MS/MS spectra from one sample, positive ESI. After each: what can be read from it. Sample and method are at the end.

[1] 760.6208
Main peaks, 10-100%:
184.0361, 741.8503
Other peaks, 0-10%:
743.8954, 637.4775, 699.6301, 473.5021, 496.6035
Best ion formula, uncertain: C43H87NO7P+. Confidence 0.69. It comes off at 61.5 min.
Peak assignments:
- 184.0361: C4H11NO5P+

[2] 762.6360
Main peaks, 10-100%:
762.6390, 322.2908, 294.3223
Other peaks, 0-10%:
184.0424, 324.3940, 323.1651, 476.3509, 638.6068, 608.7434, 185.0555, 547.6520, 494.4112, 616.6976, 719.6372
The ion is C43H89NO7P+. This scan alone may not settle the call. It comes off at 61.5 min.

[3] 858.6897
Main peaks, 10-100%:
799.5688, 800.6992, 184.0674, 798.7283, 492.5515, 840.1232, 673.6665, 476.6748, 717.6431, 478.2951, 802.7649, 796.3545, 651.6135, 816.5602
Best ion formula, uncertain: C49H97NO8P+. This scan alone may not settle the call. It comes off at 61.8 min.

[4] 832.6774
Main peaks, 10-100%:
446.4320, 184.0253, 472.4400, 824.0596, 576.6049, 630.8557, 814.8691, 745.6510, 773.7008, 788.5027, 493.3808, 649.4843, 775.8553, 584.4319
Best ion formula, uncertain: C47H95NO8P+. This scan alone may not settle the call. It comes off at 62.1 min.

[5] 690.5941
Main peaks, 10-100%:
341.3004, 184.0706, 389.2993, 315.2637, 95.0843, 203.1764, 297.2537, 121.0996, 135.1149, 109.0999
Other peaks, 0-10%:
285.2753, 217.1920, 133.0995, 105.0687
Reads as inorganic or metal-containing ion. This scan alone may not settle the call. Confidence 0.78. It comes off at 63.3 min.

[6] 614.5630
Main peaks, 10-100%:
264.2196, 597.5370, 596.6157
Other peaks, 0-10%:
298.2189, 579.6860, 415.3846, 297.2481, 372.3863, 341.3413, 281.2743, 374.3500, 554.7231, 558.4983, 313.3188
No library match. Tentative formulas, best first: C39H72N3O2+ 0.48. Precursor loses NH3 to 597.5370. It comes off at 63.3 min.

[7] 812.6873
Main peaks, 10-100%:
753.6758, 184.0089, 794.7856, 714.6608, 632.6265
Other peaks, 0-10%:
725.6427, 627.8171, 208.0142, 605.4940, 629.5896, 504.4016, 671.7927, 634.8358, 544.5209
Best ion formula, uncertain: C48H95NO6P+. This ion alone may not settle the call. Confidence 0.51. It comes off at 63.4 min.

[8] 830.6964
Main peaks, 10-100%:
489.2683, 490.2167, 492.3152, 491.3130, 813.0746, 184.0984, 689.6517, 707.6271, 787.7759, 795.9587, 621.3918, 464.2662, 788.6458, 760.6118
Best ion formula, uncertain: C48H97NO7P+. This scan alone may not settle the call. It comes off at 63.7 min.

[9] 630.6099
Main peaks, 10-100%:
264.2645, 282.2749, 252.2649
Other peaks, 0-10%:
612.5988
Reads as inorganic or metal-containing ion. This scan alone may not settle the call. Confidence 0.78. It comes off at 63.8 min.

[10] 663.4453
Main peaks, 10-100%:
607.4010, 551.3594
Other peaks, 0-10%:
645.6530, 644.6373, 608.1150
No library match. Tentative formulas, best first: C38H63O9+ 0.24. It comes off at 63.9 min.

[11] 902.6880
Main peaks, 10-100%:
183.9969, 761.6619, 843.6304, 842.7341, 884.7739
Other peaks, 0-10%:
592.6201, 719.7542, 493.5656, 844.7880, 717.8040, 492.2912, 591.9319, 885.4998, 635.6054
Best ion formula, uncertain: C50H97NO10P+. This scan alone may not settle the call. It comes off at 64.2 min.

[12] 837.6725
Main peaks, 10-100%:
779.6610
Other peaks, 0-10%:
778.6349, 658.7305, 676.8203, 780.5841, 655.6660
Best ion formula, uncertain: C50H94O7P+. This ion alone may not settle the call. It comes off at 64.3 min.

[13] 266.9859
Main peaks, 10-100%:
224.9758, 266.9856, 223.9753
Reads as inorganic or metal-containing ion. Confidence 0.80. It comes off at 64.4 min.

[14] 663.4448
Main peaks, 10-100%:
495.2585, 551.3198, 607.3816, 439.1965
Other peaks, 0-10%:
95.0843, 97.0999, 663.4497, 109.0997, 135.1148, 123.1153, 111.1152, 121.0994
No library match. Tentative formulas, best first: C38H63O9+ 0.25. Precursor loses C4H8 to 607.3816. It comes off at 64.9 min.

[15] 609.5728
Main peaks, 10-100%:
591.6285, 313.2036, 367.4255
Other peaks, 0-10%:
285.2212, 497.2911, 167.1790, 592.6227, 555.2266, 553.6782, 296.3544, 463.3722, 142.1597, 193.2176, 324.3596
Best ion formula, uncertain: C39H75O4+. What was isolated is the M+2 isotope of that ion. It comes off at 65.3 min.

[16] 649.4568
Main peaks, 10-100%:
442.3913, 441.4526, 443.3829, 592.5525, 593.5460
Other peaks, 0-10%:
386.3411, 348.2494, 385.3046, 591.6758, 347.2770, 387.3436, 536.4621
Best ion formula, uncertain: C42H64O3P+. What was isolated is the M+2 isotope of that ion. It comes off at 65.5 min.

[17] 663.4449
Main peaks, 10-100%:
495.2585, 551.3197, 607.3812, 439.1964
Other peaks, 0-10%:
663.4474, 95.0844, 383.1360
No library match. Tentative formulas, best first: C38H63O9+ 0.27. Precursor loses C4H8 to 607.3812. It comes off at 66.0 min.

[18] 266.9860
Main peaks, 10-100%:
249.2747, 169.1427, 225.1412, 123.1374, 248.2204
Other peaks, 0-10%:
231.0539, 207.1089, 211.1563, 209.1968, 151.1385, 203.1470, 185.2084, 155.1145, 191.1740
Reads as inorganic or metal-containing ion. This scan alone may not settle the call. Confidence 0.78. It comes off at 66.2 min.

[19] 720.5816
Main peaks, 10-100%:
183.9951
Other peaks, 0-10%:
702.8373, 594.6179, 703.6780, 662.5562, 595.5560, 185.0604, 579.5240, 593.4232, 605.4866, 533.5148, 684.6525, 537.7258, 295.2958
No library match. Tentative formulas, best first: C40H84NO5P2+ 0.10. It comes off at 67.1 min.

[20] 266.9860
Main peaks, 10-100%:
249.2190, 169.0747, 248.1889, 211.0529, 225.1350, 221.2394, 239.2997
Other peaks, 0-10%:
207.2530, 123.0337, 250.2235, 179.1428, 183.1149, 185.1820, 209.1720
Reads as inorganic or metal-containing ion. This scan alone may not settle the call. Confidence 0.78. It comes off at 67.3 min.

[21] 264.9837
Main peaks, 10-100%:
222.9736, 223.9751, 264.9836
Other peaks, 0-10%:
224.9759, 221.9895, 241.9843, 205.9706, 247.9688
Reads as inorganic or metal-containing ion. Confidence 0.80. It comes off at 67.9 min.

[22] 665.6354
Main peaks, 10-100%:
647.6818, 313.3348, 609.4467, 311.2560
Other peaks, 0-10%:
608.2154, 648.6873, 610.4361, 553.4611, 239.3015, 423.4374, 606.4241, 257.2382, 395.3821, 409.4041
Reads as inorganic or metal-containing ion. This scan alone may not settle the call. Confidence 0.77. It comes off at 68.0 min.

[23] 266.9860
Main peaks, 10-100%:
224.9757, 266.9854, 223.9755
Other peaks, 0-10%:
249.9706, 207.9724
Reads as inorganic or metal-containing ion. Confidence 0.80. It comes off at 68.4 min.

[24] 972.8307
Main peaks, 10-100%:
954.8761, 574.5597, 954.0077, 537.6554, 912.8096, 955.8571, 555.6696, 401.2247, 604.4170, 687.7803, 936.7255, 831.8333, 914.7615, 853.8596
Best ion formula, uncertain: C57H115NO8P+. This scan alone may not settle the call. It comes off at 68.8 min.

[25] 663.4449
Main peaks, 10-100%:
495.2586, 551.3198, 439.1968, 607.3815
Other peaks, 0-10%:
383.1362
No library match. Tentative formulas, best first: C38H63O9+ 0.24. Precursor loses C4H8 to 607.3815. It comes off at 69.4 min.

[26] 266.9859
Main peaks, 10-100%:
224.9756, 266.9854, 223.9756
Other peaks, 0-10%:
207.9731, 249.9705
Reads as inorganic or metal-containing ion. Confidence 0.80. It comes off at 69.5 min.

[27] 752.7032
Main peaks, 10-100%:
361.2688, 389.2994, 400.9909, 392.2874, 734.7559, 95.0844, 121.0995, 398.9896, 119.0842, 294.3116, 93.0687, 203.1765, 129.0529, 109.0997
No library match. No confident formula. It comes off at 70.0 min.

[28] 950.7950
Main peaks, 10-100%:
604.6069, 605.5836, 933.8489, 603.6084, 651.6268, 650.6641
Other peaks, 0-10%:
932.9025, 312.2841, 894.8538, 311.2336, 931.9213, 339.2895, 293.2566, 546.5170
Best ion formula, uncertain: C57H109NO7P+. This scan alone may not settle the call. Confidence 0.72. It comes off at 70.1 min.
Peak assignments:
- 651.6268: C42H83O4+
- 605.5836: C40H77O3+
- 603.6084: C41H79O2+
- 311.2336: C15H36O4P+

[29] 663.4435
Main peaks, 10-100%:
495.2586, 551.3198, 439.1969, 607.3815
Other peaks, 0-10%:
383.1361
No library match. Tentative formulas, best first: C38H63O9+ 0.14. Precursor loses C4H8 to 607.3815. It comes off at 70.6 min.

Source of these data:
Organism: Homo sapiens
Mass spectrometer: LTQ Orbitrap Velos
Preparation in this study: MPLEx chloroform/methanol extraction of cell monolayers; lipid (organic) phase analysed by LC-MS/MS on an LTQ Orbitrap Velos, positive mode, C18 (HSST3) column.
Material: cultured lung cells, lipid extract
Extract: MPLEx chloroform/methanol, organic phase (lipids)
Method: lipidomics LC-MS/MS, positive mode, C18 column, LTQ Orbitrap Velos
Time: 0 h
Strain: Calu-3
Treatment: pandemic H1N1 influenza virus (Cal04)
Data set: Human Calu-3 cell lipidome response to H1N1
Tags: omics, lipidomics, H7N9
